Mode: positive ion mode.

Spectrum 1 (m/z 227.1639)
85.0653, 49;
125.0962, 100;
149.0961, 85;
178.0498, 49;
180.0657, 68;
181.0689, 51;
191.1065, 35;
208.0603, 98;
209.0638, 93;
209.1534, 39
Ion C13H23O3+, likely [M+H]+ of C13H22O3; structure open. Much of the strong signal is not assigned to this ion. RT = 2.0 min

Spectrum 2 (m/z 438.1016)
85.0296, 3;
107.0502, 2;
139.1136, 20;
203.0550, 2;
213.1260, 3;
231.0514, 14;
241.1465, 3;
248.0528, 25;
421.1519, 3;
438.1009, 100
Ion C17H21NNaO11+, likely [M+Na]+ of C17H21NO11; structure open. Another ion of the same compound would help confirm this. Confidence 0.85. RT = 2.2 min.
Peaks:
107.0502 = C7H7O+
203.0550 = C8H11O6+
213.1260 = C13H18NaO+
231.0514 = C10H10NNaO4+•
248.0528 = C10H11NNaO5+
438.1009 = C17H21NNaO11+ precursor

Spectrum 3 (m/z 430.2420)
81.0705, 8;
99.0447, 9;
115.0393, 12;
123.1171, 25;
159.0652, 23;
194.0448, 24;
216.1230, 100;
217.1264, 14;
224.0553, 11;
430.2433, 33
[M+H]+ of C21H35NO8, probably COC(=O)CCC(=O)OCCN1C(C)(C)CC(OC(=O)CCC(=O)OC)CC1(C)C. Confidence 0.75. RT = 2.6 min.
Peaks:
81.0705 = C6H9+
99.0447 = C5H7O2+
115.0393 = C5H7O3+ (piece *C(=O)CCC(=O)OC)
123.1171 = C9H15+
159.0652 = C7H11O4+ (piece *CCOC(=O)CCC(=O)OC)
194.0448 = C9H8NO4+
216.1230 = C10H18NO4+
224.0553 = C10H10NO5+
430.2433 = C21H36NO8+ precursor
Possible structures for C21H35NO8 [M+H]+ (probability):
COC(=O)CCC(=O)OCCN1C(C)(C)CC(OC(=O)CCC(=O)OC)CC1(C)C 75%
not listed 25%

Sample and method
Species: Zea mays
Acquired on: Q-Exactive
Method: Q-Exactive LC-MS/MS
Health: infected
Study: 3D-Maize I
Accession: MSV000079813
